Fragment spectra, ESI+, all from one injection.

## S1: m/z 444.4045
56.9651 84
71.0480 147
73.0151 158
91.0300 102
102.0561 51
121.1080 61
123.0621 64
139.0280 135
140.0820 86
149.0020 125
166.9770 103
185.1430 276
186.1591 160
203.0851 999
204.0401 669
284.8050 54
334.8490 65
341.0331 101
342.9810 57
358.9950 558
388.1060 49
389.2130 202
Best ion formula, uncertain: C26H54NO4+. Retention time: 17.8 min.

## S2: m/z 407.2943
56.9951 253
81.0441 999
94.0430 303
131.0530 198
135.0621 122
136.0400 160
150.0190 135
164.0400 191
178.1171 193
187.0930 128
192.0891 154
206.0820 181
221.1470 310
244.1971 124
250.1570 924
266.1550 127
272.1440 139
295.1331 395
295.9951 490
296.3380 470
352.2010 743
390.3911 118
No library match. No confident formula. Retention time: 17.8 min.

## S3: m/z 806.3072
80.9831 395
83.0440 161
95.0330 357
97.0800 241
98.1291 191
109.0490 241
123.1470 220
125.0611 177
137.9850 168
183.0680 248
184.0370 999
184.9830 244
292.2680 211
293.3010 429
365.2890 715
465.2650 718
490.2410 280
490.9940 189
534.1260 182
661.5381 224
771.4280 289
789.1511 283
Best ion formula, uncertain: C35H52NO20+. (p = 0.54). Retention time: 17.8 min.

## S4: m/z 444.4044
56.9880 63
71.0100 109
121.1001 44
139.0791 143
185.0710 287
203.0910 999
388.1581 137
Composition C26H54NO4+; not identified further. A better scan would help confirm this. Some main peaks are unassigned, so the spectrum may be mixed. Retention time: 17.8 min.

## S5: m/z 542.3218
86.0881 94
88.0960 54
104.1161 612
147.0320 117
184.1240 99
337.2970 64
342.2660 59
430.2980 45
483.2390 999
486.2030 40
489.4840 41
Composition C26H50NNaO7P+; not identified further. Another ion of the same compound would help confirm this. Retention time: 17.8 min.

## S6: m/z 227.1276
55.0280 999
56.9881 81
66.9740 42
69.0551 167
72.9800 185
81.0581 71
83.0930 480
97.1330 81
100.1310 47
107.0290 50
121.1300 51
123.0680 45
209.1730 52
Composition C12H19O4+; not identified further. A better scan would help confirm this. Some main peaks are unassigned, so the spectrum may be mixed. Retention time: 17.8 min.

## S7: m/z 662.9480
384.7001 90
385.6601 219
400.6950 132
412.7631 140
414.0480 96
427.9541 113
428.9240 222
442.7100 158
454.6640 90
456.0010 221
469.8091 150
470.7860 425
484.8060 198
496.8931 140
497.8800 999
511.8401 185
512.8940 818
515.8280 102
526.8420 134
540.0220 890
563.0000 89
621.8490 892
Reads as inorganic or metal-containing ion. (p = 0.65). Retention time: 17.8 min.

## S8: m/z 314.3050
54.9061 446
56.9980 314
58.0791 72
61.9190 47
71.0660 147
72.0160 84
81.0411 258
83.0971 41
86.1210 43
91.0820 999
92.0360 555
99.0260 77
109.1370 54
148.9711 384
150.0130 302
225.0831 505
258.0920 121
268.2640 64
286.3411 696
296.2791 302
Best ion formula, uncertain: C19H40NO2+. Some main peaks are unassigned, so the spectrum may be mixed. Retention time: 17.8 min.

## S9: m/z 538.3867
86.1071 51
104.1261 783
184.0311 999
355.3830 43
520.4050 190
Best ion formula, uncertain: C27H57NO7P+. Retention time: 17.8 min.

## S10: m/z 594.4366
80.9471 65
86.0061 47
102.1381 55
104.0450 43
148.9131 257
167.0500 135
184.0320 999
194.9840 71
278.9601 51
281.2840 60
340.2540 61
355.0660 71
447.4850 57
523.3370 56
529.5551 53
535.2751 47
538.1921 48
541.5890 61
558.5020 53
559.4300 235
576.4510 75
Best ion formula, uncertain: C34H60NO7+. A better scan would help confirm this. Retention time: 17.8 min.

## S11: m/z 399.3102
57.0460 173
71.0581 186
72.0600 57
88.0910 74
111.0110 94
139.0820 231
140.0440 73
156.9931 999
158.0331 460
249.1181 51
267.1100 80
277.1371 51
Best ion formula, uncertain: C23H43O5+. A better scan would help confirm this. Some main peaks are unassigned, so the spectrum may be mixed. Retention time: 17.8 min.

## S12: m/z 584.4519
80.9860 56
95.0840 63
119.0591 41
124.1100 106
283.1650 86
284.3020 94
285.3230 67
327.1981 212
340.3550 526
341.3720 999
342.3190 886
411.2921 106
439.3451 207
Composition C33H62NO7+; not identified further. A better scan would help confirm this. Retention time: 17.8 min.

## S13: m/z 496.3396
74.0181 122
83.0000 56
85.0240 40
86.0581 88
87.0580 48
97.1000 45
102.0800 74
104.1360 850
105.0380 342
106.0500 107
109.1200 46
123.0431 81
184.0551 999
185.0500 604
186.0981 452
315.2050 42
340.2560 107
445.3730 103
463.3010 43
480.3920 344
Composition C24H51NO7P+; not identified further. A better scan would help confirm this. Some main peaks are unassigned, so the spectrum may be mixed. Retention time: 17.8 min.

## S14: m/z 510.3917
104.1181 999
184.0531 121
Best ion formula, uncertain: C26H57NO6P+. A better scan would help confirm this. Some main peaks are unassigned, so the spectrum may be mixed. Retention time: 17.8 min.

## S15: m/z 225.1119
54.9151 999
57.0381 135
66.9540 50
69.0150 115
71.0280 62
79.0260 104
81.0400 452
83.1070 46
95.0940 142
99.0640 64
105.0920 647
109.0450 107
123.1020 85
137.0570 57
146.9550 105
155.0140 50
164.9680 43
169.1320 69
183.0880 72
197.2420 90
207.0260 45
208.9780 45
Composition C12H17O4+; not identified further. A better scan would help confirm this. Retention time: 17.8 min.

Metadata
Species: Homo sapiens
Instrument: Orbitrap Eclipse
Material: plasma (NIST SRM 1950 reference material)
Method: MS/MS in quadrupole linear ion trap
Dataset: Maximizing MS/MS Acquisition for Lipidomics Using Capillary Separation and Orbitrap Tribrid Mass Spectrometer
Keywords: lipidomics, nanoLC, tribrid instrument
MassIVE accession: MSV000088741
